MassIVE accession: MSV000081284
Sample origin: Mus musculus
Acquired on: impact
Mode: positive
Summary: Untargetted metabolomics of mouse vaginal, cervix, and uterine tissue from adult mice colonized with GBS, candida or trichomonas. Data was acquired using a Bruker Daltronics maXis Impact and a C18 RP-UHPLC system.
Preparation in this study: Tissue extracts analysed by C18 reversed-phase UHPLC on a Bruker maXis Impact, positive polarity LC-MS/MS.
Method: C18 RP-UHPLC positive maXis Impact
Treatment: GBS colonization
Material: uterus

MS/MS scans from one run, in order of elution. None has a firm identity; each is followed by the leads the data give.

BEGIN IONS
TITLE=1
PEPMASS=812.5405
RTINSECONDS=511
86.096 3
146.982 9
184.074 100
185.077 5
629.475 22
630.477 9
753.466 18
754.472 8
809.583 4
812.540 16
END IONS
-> Ion formula probably C44H79NO10P+. A better scan would help confirm this.

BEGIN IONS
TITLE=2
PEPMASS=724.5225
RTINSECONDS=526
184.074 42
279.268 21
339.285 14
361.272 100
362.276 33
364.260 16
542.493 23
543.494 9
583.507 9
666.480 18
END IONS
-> Ion formula probably C39H76NNaO7P+. Another ion of the same compound would help confirm this.

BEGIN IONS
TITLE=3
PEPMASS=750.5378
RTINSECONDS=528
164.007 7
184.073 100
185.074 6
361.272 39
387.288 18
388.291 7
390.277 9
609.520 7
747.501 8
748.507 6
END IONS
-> Ion formula probably C41H78NNaO7P+. Another ion of the same compound would help confirm this.

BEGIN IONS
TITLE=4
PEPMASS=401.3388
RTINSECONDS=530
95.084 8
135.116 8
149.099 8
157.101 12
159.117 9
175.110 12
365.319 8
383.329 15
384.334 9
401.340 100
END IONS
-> Losses from the precursor: H2O to 383.329, 2 H2O to 365.319.

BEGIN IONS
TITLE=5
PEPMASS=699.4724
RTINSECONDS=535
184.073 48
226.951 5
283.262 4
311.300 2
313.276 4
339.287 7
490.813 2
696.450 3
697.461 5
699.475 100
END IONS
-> Ion formula probably C37H68N2O8P+.

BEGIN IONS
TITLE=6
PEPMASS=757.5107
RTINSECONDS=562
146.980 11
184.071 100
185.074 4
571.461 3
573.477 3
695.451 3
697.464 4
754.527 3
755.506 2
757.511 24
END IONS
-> Ion formula probably C40H74N2O9P+. A better scan would help confirm this.

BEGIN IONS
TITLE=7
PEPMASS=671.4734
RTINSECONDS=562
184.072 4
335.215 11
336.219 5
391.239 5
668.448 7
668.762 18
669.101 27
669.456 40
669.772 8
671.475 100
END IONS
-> Ion formula probably C34H69N2NaO7P+. Another ion of the same compound would help confirm this.

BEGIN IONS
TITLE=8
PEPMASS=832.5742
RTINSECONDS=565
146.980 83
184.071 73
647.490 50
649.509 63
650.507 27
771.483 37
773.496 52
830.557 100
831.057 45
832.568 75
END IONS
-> Ion formula probably C46H82NNaO8P+. The selected precursor is its M+2 isotope peak.

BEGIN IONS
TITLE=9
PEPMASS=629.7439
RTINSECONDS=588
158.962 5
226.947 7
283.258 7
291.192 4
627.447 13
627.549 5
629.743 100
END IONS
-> Reads as inorganic or metal-containing ion. A better scan would help confirm this.

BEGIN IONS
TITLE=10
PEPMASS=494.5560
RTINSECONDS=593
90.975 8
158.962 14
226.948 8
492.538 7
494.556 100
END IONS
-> Reads as inorganic or metal-containing ion.

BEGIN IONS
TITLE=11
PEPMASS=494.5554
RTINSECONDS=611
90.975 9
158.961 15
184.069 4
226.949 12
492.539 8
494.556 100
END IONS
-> Reads as inorganic or metal-containing ion.

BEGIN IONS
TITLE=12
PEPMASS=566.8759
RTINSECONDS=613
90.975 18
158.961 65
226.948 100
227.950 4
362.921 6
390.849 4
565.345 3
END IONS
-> Reads as inorganic or metal-containing ion.

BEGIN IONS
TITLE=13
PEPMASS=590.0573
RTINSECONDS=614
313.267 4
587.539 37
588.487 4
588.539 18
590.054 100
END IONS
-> Reads as inorganic or metal-containing ion. A better scan would help confirm this.

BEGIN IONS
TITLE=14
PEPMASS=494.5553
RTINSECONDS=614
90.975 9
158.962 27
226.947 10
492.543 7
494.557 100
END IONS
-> Reads as inorganic or metal-containing ion.

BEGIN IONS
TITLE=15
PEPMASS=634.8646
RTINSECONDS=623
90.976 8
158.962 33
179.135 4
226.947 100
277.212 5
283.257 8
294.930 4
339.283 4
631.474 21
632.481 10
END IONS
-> Reads as inorganic or metal-containing ion.

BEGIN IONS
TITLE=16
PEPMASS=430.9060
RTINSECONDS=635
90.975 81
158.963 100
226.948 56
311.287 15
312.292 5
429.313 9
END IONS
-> Reads as inorganic or metal-containing ion.

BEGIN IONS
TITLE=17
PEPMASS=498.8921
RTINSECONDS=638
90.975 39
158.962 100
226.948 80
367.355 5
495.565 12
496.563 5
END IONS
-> Reads as inorganic or metal-containing ion.

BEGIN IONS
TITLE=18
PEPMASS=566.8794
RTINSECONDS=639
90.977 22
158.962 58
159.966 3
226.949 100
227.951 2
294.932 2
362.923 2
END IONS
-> Reads as inorganic or metal-containing ion.

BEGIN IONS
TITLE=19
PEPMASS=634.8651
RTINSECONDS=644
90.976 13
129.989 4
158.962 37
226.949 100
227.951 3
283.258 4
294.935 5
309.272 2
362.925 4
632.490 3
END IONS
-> Reads as inorganic or metal-containing ion.

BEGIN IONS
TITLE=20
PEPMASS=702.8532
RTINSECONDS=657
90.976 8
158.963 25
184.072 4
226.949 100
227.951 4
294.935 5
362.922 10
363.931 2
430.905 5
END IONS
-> Probably not a sample metabolite as such: salt cluster ion, C7H14O21P2Na9+.

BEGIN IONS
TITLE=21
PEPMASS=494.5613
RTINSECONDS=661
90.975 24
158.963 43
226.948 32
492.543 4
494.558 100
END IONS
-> Reads as inorganic or metal-containing ion.

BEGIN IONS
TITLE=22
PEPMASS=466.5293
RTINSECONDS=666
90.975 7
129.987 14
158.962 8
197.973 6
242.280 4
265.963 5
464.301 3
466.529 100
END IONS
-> Reads as inorganic or metal-containing ion.

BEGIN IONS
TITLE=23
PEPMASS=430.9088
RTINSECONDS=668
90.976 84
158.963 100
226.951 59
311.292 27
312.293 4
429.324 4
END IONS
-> Reads as inorganic or metal-containing ion.

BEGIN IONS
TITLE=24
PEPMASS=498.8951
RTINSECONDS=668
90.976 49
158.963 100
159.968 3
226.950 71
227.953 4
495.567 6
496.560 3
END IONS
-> Reads as inorganic or metal-containing ion.

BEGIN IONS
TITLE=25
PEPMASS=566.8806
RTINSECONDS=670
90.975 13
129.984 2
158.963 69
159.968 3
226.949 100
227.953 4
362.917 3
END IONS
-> Reads as inorganic or metal-containing ion.

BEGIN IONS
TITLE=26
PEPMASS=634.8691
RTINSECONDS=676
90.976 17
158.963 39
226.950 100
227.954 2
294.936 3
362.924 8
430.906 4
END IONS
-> Reads as inorganic or metal-containing ion.

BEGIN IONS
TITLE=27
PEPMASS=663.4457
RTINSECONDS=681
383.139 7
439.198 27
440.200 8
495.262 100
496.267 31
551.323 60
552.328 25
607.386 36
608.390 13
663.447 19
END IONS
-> Losses from the precursor: C4H8 to 607.386. Candidate ion formulas, none certain: C38H63O9+ 0.11.

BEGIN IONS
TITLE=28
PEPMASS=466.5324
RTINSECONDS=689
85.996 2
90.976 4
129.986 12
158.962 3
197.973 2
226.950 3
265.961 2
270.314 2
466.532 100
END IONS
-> Reads as inorganic or metal-containing ion.

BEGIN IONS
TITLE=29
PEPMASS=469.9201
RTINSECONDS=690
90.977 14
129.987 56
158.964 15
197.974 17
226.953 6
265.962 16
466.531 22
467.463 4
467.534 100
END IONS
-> Reads as inorganic or metal-containing ion.

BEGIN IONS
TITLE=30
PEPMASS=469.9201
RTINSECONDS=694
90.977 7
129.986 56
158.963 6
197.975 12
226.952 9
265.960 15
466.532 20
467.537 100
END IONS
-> Reads as inorganic or metal-containing ion.
